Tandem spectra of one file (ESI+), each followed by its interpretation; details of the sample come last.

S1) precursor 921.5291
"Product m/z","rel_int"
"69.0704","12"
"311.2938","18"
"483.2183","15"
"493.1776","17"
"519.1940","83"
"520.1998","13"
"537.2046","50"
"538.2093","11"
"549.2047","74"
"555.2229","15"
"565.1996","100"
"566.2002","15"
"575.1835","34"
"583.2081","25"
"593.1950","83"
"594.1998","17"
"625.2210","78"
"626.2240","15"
By mass alone: 69.0704 C5H9+. No formula scored well. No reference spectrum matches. RT 0.8 min.

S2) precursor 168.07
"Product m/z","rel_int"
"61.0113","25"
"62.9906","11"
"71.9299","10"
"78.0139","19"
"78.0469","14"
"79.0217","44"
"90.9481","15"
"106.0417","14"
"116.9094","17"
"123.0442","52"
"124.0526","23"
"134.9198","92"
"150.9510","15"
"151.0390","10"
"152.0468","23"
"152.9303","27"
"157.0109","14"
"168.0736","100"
No formula scored well. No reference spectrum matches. RT 1.0 min.

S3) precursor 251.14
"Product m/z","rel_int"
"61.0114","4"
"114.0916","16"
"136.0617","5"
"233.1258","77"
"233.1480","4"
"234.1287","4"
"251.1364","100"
By mass alone: 114.0916 C6H12NO+. No formula scored well. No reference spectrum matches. RT 1.1 min.

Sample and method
Source: Euphorbiaceae
Mass spectrometer: Q-Exactive Plus
Preparation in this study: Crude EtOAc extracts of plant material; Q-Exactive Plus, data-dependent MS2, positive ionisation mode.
Setting: New Caledonia
Method: Q-Exactive Plus, ddMS2, positive mode
Extract: ethyl acetate
Material: plant crude extract
Study: New Caledonian Euphorbiaceae part1
